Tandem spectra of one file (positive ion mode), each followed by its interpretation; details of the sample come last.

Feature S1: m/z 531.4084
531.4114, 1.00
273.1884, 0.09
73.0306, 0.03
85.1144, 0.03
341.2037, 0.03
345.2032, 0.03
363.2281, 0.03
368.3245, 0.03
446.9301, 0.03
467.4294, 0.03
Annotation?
Best ion formula, uncertain: C30H59O5S+. This scan alone may not settle the call. tR 438 s.

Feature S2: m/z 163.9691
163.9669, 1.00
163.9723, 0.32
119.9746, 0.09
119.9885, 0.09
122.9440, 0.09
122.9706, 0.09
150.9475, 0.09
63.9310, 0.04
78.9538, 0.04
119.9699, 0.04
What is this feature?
Reads as inorganic or metal-containing ion. tR 1020 s.

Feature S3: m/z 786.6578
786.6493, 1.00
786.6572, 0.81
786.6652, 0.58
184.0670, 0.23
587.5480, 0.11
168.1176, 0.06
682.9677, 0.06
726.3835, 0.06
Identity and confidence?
Best ion formula, uncertain: C45H90N2O6P+. The selected precursor is its M+1 isotope peak. tR 757 s.

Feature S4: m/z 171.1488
171.1506, 1.00 = C9H19N2O+ precursor
171.1469, 0.94
72.0416, 0.16
89.0700, 0.16 = C3H9N2O+
72.0464, 0.10
83.0855, 0.10 = C6H11+
55.0545, 0.05 = C4H7+
58.0667, 0.05 = C3H8N+
Best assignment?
Ion C9H19N2O+, likely [M+H]+ of C9H18N2O; structure open. tR 720 s.
Chance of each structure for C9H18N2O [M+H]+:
0.49 3-Cyclohexyl-1,1-dimethylurea, CN(C)C(=O)NC1CCCCC1
0.51 other

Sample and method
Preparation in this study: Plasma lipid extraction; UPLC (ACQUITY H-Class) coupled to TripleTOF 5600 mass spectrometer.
Run type: pooled QC
Study: Comparable plasma lipid changes in patients with high-grade cervical intraepithelial neoplasia and patients with cervical cancer
Keywords: Cervical cancer, Lipid metabolism
